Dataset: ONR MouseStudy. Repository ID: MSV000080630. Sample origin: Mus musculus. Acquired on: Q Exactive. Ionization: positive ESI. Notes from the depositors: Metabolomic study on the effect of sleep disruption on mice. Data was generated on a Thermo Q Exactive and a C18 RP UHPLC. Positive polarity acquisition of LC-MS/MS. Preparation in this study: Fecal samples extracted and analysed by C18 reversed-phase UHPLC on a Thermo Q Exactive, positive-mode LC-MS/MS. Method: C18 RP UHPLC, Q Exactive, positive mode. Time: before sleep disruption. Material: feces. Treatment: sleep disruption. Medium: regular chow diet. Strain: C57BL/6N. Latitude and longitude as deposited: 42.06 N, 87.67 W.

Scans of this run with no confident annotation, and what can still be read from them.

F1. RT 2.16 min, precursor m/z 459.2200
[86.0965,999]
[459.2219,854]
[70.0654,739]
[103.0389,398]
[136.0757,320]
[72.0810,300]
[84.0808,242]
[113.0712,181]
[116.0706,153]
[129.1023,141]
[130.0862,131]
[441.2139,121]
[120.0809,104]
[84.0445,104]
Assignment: By mass alone: 120.0809 C8H10N+, 116.0706 C5H10NO2+, 113.0712 C5H9N2O+, 103.0389 C4H7O3+, 86.0965 C5H12N+, 84.0808 C5H10N+, 84.0445 C4H6NO+, 72.0810 C4H10N+, 70.0654 C4H8N+. Commonly read as 86.0965 (leucine or isoleucine immonium), 84.0808 (lysine or pipecolate immonium), 70.0654 (proline immonium), though other structures fit.

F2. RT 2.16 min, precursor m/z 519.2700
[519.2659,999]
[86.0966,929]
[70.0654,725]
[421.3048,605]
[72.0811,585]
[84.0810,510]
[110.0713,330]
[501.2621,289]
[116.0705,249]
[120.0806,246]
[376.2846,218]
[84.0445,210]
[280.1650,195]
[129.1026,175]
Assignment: Mass differences fit H2O to 501.2621. By mass alone: 120.0806 C8H10N+, 116.0705 C5H10NO2+, 86.0966 C5H12N+, 84.0810 C5H10N+, 84.0445 C4H6NO+, 72.0811 C4H10N+, 70.0654 C4H8N+. Commonly read as 120.0806 (phenylalanine immonium), 86.0966 (leucine or isoleucine immonium), 84.0810 (lysine or pipecolate immonium), though other structures fit.

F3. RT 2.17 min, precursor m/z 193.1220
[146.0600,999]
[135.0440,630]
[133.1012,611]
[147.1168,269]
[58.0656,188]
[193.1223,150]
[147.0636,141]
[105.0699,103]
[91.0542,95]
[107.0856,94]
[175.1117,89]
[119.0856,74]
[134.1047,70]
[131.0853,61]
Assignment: Composition C12H17O2+; not identified further.
Peaks: 91.0542: C7H7+; 105.0699: C8H9+ (loss of C4H8O2); 107.0856: C8H11+ (loss of C4H6O2); 119.0856: C9H11+ (loss of C3H6O2); 131.0853: C10H11+ (loss of C2H6O2); 133.1012: C10H13+ (loss of C2H4O2); 135.0440: C8H7O2+ (loss of C4H10); 147.1168: C11H15+ (loss of CH2O2); 175.1117: C12H15O+ (loss of H2O); 193.1223: precursor

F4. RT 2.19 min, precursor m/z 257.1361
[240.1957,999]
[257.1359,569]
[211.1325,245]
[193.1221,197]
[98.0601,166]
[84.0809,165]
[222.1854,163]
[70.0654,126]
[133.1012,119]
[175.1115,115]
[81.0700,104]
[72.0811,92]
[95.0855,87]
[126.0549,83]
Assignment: By mass alone: 133.1012 C10H13+, 95.0855 C7H11+, 84.0809 C5H10N+, 81.0700 C6H9+, 72.0811 C4H10N+, 70.0654 C4H8N+. Commonly read as 84.0809 (lysine or pipecolate immonium), though other structures fit.

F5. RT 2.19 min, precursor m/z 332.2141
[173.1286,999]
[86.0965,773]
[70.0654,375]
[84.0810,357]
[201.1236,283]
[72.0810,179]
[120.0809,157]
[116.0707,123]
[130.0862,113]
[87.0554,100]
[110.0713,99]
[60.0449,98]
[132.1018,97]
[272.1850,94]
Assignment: Likely formula C15H29N3O5 ([M+H]+, ion C15H30N3O5+).
Peaks: 60.0449: C2H6NO+; 70.0654: C4H8N+; 72.0810: C4H10N+; 84.0810: C5H10N+; 86.0965: C5H12N+; 87.0554: C3H7N2O+; 110.0713: C5H8N3+; 116.0707: C5H10NO2+; 120.0809: C8H10N+; 130.0862: C6H12NO2+; 132.1018: C6H14NO2+; 173.1286: C8H17N2O2+; 201.1236: C9H17N2O3+; 272.1850: C14H26NO4+ (loss of CH4N2O)

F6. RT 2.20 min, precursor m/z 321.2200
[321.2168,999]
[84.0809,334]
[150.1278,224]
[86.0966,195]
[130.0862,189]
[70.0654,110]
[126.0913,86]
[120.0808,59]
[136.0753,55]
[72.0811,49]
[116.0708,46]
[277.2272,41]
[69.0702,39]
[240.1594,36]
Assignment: Ion formula probably C18H29N2O3+. A better scan would help confirm this.
Peaks: 69.0702: C5H9+; 70.0654: C4H8N+; 72.0811: C4H10N+; 84.0809: C5H10N+; 86.0966: C5H12N+; 116.0708: C5H10NO2+; 120.0808: C8H10N+; 126.0913: C7H12NO+; 130.0862: C6H12NO2+; 136.0753: C8H10NO+; 150.1278: C10H16N+; 240.1594: C13H22NO3+ (loss of C5H7N); 277.2272: C17H29N2O+ (loss of CO2); 321.2168: precursor

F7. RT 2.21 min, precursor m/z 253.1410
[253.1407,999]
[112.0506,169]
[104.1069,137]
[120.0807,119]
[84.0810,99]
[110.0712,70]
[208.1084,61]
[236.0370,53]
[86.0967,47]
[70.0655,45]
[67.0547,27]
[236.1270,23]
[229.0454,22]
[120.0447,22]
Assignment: By mass alone: 120.0807 C8H10N+, 104.1069 C5H14NO+, 86.0967 C5H12N+, 84.0810 C5H10N+, 70.0655 C4H8N+, 67.0547 C5H7+. Commonly read as 120.0807 (phenylalanine immonium), 104.1069 (choline), 86.0967 (leucine or isoleucine immonium), though other structures fit.

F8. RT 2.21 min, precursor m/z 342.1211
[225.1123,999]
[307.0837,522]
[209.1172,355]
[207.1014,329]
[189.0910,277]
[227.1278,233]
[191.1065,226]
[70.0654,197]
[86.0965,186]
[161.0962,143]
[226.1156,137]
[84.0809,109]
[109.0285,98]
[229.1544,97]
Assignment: Ion formula probably C12H24NO8S+. Much of the strong signal is not assigned to this ion.

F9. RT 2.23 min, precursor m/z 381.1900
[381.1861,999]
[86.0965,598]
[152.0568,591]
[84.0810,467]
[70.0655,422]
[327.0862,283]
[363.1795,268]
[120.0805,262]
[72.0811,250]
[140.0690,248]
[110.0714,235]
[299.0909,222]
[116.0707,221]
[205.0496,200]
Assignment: Mass differences fit H2O to 363.1795. By mass alone: 120.0805 C8H10N+, 116.0707 C5H10NO2+, 86.0965 C5H12N+, 84.0810 C5H10N+, 72.0811 C4H10N+, 70.0655 C4H8N+. Commonly read as 120.0805 (phenylalanine immonium), 86.0965 (leucine or isoleucine immonium), 84.0810 (lysine or pipecolate immonium), though other structures fit.

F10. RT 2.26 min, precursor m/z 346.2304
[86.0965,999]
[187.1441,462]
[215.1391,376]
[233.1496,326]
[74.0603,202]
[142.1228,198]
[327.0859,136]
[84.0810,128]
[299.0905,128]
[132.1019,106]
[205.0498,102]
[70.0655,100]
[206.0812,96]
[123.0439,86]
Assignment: Likely formula C16H31N3O5 ([M+H]+, ion C16H32N3O5+). A better scan would help confirm this.
Peaks: 70.0655: C4H8N+; 74.0603: C3H8NO+; 84.0810: C5H10N+; 86.0965: C5H12N+; 123.0439: C7H7O2+; 132.1019: C6H14NO2+; 142.1228: C8H16NO+; 187.1441: C9H19N2O2+; 215.1391: C10H19N2O3+; 233.1496: C10H21N2O4+

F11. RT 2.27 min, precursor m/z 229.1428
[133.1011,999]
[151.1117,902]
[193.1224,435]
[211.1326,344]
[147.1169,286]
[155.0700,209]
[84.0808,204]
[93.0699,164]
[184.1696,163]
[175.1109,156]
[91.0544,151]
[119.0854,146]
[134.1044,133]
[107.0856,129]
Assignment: Mass differences fit H2O to 211.1326, 2 H2O to 193.1224, 3 H2O to 175.1109. By mass alone: 107.0856 C8H11+, 93.0699 C7H9+, 84.0808 C5H10N+. Commonly read as 84.0808 (lysine or pipecolate immonium), though other structures fit.

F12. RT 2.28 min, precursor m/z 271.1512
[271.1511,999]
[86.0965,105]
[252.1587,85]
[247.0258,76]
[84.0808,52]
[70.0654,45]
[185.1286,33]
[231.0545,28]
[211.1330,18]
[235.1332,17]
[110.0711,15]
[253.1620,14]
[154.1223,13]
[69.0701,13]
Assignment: By mass alone: 86.0965 C5H12N+, 84.0808 C5H10N+, 70.0654 C4H8N+, 69.0701 C5H9+. Commonly read as 86.0965 (leucine or isoleucine immonium), 84.0808 (lysine or pipecolate immonium), 70.0654 (proline immonium), though other structures fit.

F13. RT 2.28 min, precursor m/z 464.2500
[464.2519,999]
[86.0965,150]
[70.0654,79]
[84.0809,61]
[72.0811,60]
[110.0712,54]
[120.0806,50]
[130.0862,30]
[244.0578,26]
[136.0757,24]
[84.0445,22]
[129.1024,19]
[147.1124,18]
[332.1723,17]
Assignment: Likely formula C22H33N5O6 ([M+H]+, ion C22H34N5O6+). A better scan would help confirm this.
Peaks: 70.0654: C4H8N+; 72.0811: C4H10N+; 84.0445: C4H6NO+; 84.0809: C5H10N+; 86.0965: C5H12N+; 110.0712: C5H8N3+; 120.0806: C8H10N+; 129.1024: C6H13N2O+; 130.0862: C6H12NO2+; 136.0757: C8H10NO+; 147.1124: C6H15N2O2+; 244.0578: C8H10N3O6+; 332.1723: C16H22N5O3+; 464.2519: precursor
Possible structures for C22H33N5O6 [M+H]+ (probability): CCC(C)C(NC(=O)C(C)NC(=O)CNC(=O)C(N)Cc1ccccc1)C(=O)NCC(=O)O (in silico) 0.13; not listed 0.87

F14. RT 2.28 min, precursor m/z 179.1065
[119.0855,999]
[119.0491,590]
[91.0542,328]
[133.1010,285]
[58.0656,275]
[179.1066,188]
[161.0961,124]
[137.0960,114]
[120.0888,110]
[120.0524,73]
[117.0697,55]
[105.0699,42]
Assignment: Likely formula C11H14O2 ([M+H]+, ion C11H15O2+).
Peaks: 91.0542: C7H7+ (loss of C4H8O2); 105.0699: C8H9+ (loss of C3H6O2); 117.0697: C9H9+ (loss of C2H6O2); 119.0491: C8H7O+ (loss of C3H8O); 119.0855: C9H11+ (loss of C2H4O2); 133.1010: C10H13+ (loss of CH2O2); 137.0960: C9H13O+ (loss of C2H2O); 161.0961: C11H13O+ (loss of H2O); 179.1066: precursor

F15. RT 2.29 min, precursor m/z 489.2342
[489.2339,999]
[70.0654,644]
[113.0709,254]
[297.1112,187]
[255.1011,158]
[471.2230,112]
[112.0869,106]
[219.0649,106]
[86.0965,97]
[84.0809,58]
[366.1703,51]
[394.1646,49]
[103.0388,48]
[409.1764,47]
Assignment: Likely formula C24H32N4O7 ([M+H]+, ion C24H33N4O7+). A better scan would help confirm this.
Peaks: 70.0654: C4H8N+; 84.0809: C5H10N+; 86.0965: C5H12N+; 103.0388: C4H7O3+; 112.0869: C5H10N3+; 113.0709: C5H9N2O+; 255.1011: C16H15O3+; 297.1112: C18H17O4+; 366.1703: C22H24NO4+; 394.1646: C23H24NO5+ (loss of CH9N3O2); 409.1764: C23H25N2O5+ (loss of CH8N2O2); 471.2230: C24H31N4O6+ (loss of H2O); 489.2339: precursor

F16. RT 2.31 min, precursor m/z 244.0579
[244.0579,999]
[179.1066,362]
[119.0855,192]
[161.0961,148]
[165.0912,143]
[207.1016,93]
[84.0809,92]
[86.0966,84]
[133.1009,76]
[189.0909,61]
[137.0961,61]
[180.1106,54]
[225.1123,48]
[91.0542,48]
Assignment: Composition C11H11NNaO4+; not identified further. This ion alone may not settle the call.

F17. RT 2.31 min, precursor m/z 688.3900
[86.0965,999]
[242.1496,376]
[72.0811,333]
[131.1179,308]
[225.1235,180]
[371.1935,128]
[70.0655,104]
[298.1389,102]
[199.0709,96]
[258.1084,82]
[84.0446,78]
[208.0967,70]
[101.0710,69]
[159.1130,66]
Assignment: Likely formula C30H53N7O11 ([M+H]+, ion C30H54N7O11+).
Peaks: 70.0655: C4H8N+; 72.0811: C4H10N+; 84.0446: C4H6NO+; 86.0965: C5H12N+; 101.0710: C4H9N2O+; 131.1179: C6H15N2O+; 159.1130: C7H15N2O2+; 199.0709: C8H11N2O4+; 208.0967: C11H14NO3+; 225.1235: C11H17N2O3+; 242.1496: C11H20N3O3+

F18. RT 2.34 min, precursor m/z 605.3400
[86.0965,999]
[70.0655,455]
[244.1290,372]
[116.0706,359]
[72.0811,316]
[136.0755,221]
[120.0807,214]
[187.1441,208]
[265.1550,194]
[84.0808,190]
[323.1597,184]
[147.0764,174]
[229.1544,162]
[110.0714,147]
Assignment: Likely formula C27H48N4O11 ([M+H]+, ion C27H49N4O11+). A better scan would help confirm this.
Peaks: 70.0655: C4H8N+; 72.0811: C4H10N+; 84.0808: C5H10N+; 86.0965: C5H12N+; 110.0714: C5H8N3+; 116.0706: C5H10NO2+; 120.0807: C8H10N+; 136.0755: C8H10NO+; 147.0764: C5H11N2O3+; 187.1441: C9H19N2O2+; 229.1544: C11H21N2O3+; 244.1290: C10H18N3O4+; 265.1550: C14H21N2O3+; 323.1597: C16H23N2O5+

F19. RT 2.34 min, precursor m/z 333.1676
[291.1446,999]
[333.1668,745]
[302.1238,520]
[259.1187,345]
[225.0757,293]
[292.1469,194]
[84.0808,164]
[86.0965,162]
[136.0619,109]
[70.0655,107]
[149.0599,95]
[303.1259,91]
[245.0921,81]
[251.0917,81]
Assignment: Ion formula probably C14H25N2O7+. The call may need more than this one scan.
Peaks: 70.0655: C4H8N+; 84.0808: C5H10N+; 86.0965: C5H12N+; 149.0599: C9H9O2+; 225.0757: C11H13O5+; 245.0921: C13H13N2O3+ (loss of CH12O4); 251.0917: C13H15O5+ (loss of CH10N2O2); 259.1187: C12H19O6+ (loss of C2H6N2O); 291.1446: C13H23O7+ (loss of CH2N2); 302.1238: C13H20NO7+ (loss of CH5N); 333.1668: precursor

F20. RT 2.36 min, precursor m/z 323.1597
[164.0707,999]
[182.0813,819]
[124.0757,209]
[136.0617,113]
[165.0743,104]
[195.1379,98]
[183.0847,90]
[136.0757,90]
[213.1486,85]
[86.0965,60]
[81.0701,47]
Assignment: Ion formula probably C16H23N2O5+.
Peaks: 81.0701: C6H9+; 86.0965: C5H12N+; 124.0757: C7H10NO+; 136.0617: C4H10NO4+; 136.0757: C8H10NO+; 164.0707: C9H10NO2+; 182.0813: C9H12NO3+; 195.1379: C12H19O2+; 213.1486: C12H21O3+

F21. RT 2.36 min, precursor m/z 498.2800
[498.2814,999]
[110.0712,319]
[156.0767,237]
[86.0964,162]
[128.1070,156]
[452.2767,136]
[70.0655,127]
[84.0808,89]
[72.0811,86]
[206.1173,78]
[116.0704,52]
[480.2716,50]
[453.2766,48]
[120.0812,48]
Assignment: Mass differences fit H2O to 480.2716, CH2O2 to 452.2767. By mass alone: 120.0812 C8H10N+, 116.0704 C5H10NO2+, 86.0964 C5H12N+, 84.0808 C5H10N+, 72.0811 C4H10N+, 70.0655 C4H8N+. Commonly read as 120.0812 (phenylalanine immonium), 86.0964 (leucine or isoleucine immonium), 84.0808 (lysine or pipecolate immonium), though other structures fit. Candidate ion formulas, none certain: C24H40N3O8+ (96% of fragment height).

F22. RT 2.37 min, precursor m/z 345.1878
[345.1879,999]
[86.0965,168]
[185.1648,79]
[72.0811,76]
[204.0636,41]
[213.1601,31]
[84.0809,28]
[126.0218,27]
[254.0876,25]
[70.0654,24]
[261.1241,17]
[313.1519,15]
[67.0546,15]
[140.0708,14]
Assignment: By mass alone: 86.0965 C5H12N+, 84.0809 C5H10N+, 72.0811 C4H10N+, 70.0654 C4H8N+, 67.0546 C5H7+. Commonly read as 86.0965 (leucine or isoleucine immonium), 84.0809 (lysine or pipecolate immonium), though other structures fit.

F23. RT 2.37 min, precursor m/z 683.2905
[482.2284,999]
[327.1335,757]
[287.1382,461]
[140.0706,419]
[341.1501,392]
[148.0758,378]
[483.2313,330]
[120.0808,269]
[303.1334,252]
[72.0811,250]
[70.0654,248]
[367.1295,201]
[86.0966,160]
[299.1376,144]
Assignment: Ion formula probably C29H43N6O13+. The call may need more than this one scan.
Peaks: 70.0654: C4H8N+; 72.0811: C4H10N+; 86.0966: C5H12N+; 120.0808: C8H10N+; 140.0706: C7H10NO2+; 148.0758: C9H10NO+; 287.1382: C16H19N2O3+

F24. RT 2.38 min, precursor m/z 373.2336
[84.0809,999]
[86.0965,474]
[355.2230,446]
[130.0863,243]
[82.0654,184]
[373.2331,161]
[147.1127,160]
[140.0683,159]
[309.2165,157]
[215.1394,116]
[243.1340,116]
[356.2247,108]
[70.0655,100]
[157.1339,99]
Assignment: Ion formula probably C18H33N2O6+.
Peaks: 70.0655: C4H8N+; 82.0654: C5H8N+; 84.0809: C5H10N+; 86.0965: C5H12N+; 130.0863: C6H12NO2+; 147.1127: C6H15N2O2+; 157.1339: C8H17N2O+; 215.1394: C10H19N2O3+; 243.1340: C11H19N2O4+; 309.2165: C17H29N2O3+ (loss of CH2O2 + H2O); 355.2230: C18H31N2O5+ (loss of H2O); 373.2331: precursor

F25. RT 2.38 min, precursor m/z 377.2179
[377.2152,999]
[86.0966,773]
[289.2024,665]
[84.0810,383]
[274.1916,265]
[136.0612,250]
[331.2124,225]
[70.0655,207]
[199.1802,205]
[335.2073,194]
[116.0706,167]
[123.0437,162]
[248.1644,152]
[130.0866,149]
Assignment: Ion formula probably C19H29N4O4+. This ion alone may not settle the call.
Peaks: 70.0655: C4H8N+; 84.0810: C5H10N+; 86.0966: C5H12N+; 116.0706: C5H10NO2+; 123.0437: C7H7O2+; 130.0866: C6H12NO2+; 136.0612: C4H10NO4+; 199.1802: C11H23N2O+; 248.1644: C15H22NO2+; 274.1916: C16H24N3O+; 289.2024: C16H25N4O+ (loss of C3H4O3); 331.2124: C18H27N4O2+ (loss of CH2O2); 335.2073: C17H27N4O3+ (loss of C2H2O); 377.2152: precursor

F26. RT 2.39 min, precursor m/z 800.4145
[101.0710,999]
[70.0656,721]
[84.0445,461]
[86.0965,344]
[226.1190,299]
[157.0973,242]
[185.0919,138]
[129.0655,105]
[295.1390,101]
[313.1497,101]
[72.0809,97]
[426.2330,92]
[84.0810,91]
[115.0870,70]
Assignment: Likely formula C34H57N9O13 ([M+H]+, ion C34H58N9O13+).
Peaks: 70.0656: C4H8N+; 72.0809: C4H10N+; 84.0445: C4H6NO+; 84.0810: C5H10N+; 86.0965: C5H12N+; 101.0710: C4H9N2O+; 115.0870: C5H11N2O+; 129.0655: C5H9N2O2+; 157.0973: C7H13N2O2+; 185.0919: C8H13N2O3+; 226.1190: C10H16N3O3+

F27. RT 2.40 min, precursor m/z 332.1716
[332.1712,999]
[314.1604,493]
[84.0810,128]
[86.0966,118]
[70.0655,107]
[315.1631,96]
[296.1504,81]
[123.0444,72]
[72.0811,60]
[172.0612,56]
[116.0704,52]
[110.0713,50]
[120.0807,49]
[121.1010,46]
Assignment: Mass differences fit H2O to 314.1604, 2 H2O to 296.1504. Candidate ion formulas, none certain: C15H26NO7+ (94% of fragment height). Top candidate: [M+H]+ of C15H25NO7. If C15H26NO7+: peaks explained: 314.1604 C15H24NO6+, 296.1504 C15H22NO5+, 172.0612 C7H10NO4+, 123.0444 C7H7O2+, 120.0807 C8H10N+, 116.0704 C5H10NO2+, 86.0966 C5H12N+, 84.0810 C5H10N+, 72.0811 C4H10N+, 70.0655 C4H8N+.

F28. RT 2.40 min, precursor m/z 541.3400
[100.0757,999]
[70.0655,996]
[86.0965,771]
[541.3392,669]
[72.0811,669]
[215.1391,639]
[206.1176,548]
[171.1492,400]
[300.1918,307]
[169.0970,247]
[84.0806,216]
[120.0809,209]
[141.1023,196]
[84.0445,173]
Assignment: Likely formula C30H44N4O5 ([M+H]+, ion C30H45N4O5+). Class: Phenols. A better scan would help confirm this.
Peaks: 70.0655: C4H8N+; 72.0811: C4H10N+; 84.0445: C4H6NO+; 84.0806: C5H10N+; 86.0965: C5H12N+; 100.0757: C5H10NO+; 120.0809: C8H10N+; 141.1023: C7H13N2O+; 169.0970: C8H13N2O2+; 171.1492: C9H19N2O+; 206.1176: C12H16NO2+; 215.1391: C10H19N2O3+; 300.1918: C14H26N3O4+; 541.3392: precursor
Possible structures for C30H44N4O5 [M+H]+ (probability): CC(=O)NCCCNCCCCN(CCCNC(=O)CCc1ccc(O)cc1)C(=O)CCc1ccc(O)cc1 (in silico) 0.14; not listed 0.86

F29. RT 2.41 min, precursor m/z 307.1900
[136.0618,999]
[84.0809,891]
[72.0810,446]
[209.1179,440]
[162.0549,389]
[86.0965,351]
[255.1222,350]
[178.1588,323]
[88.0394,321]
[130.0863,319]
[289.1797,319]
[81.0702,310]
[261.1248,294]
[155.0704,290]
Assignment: Mass differences fit H2O to 289.1797. By mass alone: 88.0394 C3H6NO2+, 86.0965 C5H12N+, 84.0809 C5H10N+, 81.0702 C6H9+, 72.0810 C4H10N+. Commonly read as 86.0965 (leucine or isoleucine immonium), 84.0809 (lysine or pipecolate immonium), though other structures fit.
